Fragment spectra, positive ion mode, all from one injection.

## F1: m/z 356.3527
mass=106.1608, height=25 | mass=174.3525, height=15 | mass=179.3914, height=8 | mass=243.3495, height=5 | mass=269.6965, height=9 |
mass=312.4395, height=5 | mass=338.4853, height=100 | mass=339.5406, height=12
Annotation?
Best ion formula, uncertain: C22H46NO2+. This scan alone may not settle the call. Some main peaks are unassigned, so the spectrum may be mixed. RT = 9.2 min

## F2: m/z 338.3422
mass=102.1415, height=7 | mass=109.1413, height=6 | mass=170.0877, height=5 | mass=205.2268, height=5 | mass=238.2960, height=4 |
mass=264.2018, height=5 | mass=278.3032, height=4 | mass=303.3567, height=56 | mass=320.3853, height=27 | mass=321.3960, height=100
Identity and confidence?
Best ion formula, uncertain: C22H44NO+. This scan alone may not settle the call. Some main peaks are unassigned, so the spectrum may be mixed. RT = 9.2 min

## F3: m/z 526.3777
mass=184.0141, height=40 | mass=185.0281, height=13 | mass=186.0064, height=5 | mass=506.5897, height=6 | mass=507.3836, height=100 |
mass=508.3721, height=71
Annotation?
Ion formula C26H55NO7P+; adduct and structure open. What was isolated is the M+2 isotope of that ion. RT = 9.3 min

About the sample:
Sample origin: Homo sapiens
Instrument: LTQ Orbitrap Velos
Strain: HEK293T
Material: cells
Treatment: viral protein NSP8 plasmid
Time: 48 h
Study: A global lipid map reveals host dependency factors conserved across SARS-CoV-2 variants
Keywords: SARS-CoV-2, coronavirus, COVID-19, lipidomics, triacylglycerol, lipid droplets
